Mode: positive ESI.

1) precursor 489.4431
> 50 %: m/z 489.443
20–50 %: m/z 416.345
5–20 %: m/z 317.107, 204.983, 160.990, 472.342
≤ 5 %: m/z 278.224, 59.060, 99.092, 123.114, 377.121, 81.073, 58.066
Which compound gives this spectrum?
Tentative composition C31H57N2O2+. A better scan would help confirm this. RT 256 s.

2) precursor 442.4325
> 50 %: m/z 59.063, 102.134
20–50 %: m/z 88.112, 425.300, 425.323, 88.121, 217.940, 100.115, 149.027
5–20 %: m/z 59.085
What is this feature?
By mass alone: 88.112 C5H14N+, 59.085 C4H11+. RT 302 s.

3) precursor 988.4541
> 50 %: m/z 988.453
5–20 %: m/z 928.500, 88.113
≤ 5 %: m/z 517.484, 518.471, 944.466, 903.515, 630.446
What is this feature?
Mass differences fit CO2 to 944.466. By mass alone: 88.113 C5H14N+. RT 309 s.

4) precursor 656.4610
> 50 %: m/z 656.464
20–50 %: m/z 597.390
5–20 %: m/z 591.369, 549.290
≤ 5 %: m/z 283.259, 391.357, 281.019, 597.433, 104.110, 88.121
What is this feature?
Likely formula C34H68NO7P ([M+Na]+, ion C34H68NNaO7P+). Likely class: Glycerophospholipids. RT 316 s.
Peak formulas, by exact mass: 597.390: C31H59NaO7P+ | 597.433: C34H62O6P+ | 656.464: precursor

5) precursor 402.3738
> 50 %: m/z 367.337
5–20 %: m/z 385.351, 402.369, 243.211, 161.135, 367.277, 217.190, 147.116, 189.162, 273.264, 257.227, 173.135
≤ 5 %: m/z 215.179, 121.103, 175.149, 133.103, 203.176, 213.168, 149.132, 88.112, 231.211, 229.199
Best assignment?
Ranked ion formulas (unconfirmed): C27H48NO+ 0.51. If right, neutral C27H47NO, [M+H]+. Under C27H48NO+: assigned ions: 367.337 C27H43+, 257.227 C19H29+, 243.211 C18H27+, 215.179 C16H23+, 175.149 C13H19+. Mass differences fit H2O + NH3 to 367.337. RT 319 s.

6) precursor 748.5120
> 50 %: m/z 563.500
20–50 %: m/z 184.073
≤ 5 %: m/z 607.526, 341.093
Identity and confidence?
Tentative composition C39H75NO10P+. A better scan would help confirm this. RT 323 s.

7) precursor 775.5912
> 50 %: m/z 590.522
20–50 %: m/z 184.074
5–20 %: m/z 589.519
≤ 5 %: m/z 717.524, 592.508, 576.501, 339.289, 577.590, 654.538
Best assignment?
A weak lead: PC 34:2, C42H80NO8P, [M+NH4]+. RT 323 s.
Peak formulas, by exact mass: 184.074: C5H15NO4P+

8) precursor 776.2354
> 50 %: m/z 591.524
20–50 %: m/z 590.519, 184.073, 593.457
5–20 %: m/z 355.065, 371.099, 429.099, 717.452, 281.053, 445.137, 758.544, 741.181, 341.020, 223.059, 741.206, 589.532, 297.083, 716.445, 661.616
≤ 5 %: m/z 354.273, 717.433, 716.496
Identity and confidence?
Likely siloxane background ion. A better scan would help confirm this. RT 331 s.

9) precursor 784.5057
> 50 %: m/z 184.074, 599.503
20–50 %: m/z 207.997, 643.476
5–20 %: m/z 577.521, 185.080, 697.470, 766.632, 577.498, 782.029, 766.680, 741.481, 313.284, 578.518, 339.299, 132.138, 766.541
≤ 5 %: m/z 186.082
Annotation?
Tentative composition C40H76NNaO10P+. Likely class: Glycerophospholipids. This ion alone may not settle the call. RT 341 s.
Peak formulas, by exact mass: 132.138: C7H18NO+

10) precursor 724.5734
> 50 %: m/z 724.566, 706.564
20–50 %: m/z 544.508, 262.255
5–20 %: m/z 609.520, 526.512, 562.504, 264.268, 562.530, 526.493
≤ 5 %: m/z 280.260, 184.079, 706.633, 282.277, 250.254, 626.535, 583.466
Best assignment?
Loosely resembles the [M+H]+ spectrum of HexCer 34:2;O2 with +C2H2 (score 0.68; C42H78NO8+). Mass differences fit H2O to 706.564. RT 343 s.

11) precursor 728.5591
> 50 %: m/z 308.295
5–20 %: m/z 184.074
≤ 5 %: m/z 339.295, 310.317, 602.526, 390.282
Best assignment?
Likely formula C41H78NO7P ([M+H]+, ion C41H79NO7P+). Likely class: Glycerophospholipids. RT 346 s.
Peak formulas, by exact mass: 184.074: C5H15NO4P+ | 308.295: C20H38NO+
Ranked candidates for C41H78NO7P [M+H]+: CCCCCC=CCC=CCCCCCCCCOCC(O)COP(=O)(O)OCCNC(=O)CCCCCCCCCC=CCCCCCC (0.10) | something else (0.90)

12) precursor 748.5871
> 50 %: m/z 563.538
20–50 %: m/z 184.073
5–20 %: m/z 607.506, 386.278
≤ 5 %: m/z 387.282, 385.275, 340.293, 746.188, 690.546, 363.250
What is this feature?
Tentative composition C41H83NO8P+. Likely class: Glycerophospholipids. RT 362 s.
Peak formulas, by exact mass: 184.073: C5H15NO4P+ | 563.538: C37H71O3+ | 607.506: C34H72O6P+

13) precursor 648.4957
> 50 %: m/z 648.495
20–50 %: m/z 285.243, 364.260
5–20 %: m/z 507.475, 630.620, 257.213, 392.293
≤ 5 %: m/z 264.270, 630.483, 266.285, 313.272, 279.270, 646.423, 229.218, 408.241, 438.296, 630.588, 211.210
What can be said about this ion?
Ranked ion formulas (unconfirmed): C37H66N3O6+ 0.09. RT 389 s.

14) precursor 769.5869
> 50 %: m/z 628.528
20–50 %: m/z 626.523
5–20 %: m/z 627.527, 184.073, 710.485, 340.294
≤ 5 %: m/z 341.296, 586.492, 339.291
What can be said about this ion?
Tentative composition C44H83NO7P+. What was isolated is the M+1 isotope of that ion. RT 389 s.

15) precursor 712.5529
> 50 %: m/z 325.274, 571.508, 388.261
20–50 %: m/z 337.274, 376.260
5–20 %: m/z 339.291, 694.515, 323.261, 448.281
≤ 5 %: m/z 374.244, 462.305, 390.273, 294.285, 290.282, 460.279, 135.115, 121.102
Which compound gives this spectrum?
Ranked ion formulas (unconfirmed): C44H74NO6+ 0.14. RT 392 s.

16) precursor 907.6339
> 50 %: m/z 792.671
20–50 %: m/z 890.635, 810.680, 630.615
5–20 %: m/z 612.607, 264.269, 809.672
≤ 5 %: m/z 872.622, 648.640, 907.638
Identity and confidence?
Probably SHexCer 42:2;O3, C48H91NO12S, as [M+H]+. What was isolated is the M+1 isotope of that ion. RT 393 s.

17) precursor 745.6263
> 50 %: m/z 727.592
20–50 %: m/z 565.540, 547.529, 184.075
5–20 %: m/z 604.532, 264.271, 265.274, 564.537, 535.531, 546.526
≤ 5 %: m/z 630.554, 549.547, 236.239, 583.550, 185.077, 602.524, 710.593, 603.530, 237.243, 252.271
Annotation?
Tentative composition C42H85N2O8+. This ion alone may not settle the call. RT 395 s.

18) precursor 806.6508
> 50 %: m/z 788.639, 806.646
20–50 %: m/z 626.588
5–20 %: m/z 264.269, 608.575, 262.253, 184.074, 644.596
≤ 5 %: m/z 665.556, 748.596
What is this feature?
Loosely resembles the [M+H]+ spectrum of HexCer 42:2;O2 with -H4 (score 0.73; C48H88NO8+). Mass differences fit C6H12O6 to 626.588. RT 426 s.

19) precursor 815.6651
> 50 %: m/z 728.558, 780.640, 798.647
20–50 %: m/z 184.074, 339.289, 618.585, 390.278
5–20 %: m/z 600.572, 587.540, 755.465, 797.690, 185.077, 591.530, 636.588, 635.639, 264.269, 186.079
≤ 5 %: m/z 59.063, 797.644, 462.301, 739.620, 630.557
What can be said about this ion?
Likely formula C46H88NO7P ([M+NH4]+, ion C46H92N2O7P+). RT 426 s.
Peak formulas, by exact mass: 184.074: C5H15NO4P+ | 264.269: C18H34N+ | 339.289: C21H39O3+ | 462.301: C23H45NO6P+ | 600.572: C40H74NO2+ | 618.585: C40H76NO3+ | 728.558: C41H79NO7P+

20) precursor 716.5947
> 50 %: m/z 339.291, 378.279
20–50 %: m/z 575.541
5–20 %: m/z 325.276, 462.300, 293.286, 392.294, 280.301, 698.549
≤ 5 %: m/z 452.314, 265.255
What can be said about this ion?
Ranked ion formulas (unconfirmed): C41H83NO6P+ 0.68; C48H78NO3+ 0.19. Under C41H83NO6P+: fragments: 575.541 C38H71O3+, 462.300 C23H45NO6P+, 339.291 C21H39O3+, 325.276 C20H37O3+, 293.286 C20H37O+, 280.301 C19H38N+. RT 445 s.

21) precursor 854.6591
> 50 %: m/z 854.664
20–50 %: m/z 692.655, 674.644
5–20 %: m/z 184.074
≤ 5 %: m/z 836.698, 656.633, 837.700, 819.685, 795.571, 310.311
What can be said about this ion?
Tentative composition C47H94NNaO8P+. This ion alone may not settle the call. RT 477 s.

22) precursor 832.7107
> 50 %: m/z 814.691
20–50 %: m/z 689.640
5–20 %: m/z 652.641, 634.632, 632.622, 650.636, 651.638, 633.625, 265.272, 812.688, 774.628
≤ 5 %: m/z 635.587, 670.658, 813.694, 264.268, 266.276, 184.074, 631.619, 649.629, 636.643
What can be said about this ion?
Probably HexCer 42:0;O3, C48H95NO9, as [M+H]+. What was isolated is the M+2 isotope of that ion. RT 489 s.

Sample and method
Organism: Mus musculus
Health: control
Genotype: db/m
Enos background: +/+
Material: sciatic nerve
Dataset: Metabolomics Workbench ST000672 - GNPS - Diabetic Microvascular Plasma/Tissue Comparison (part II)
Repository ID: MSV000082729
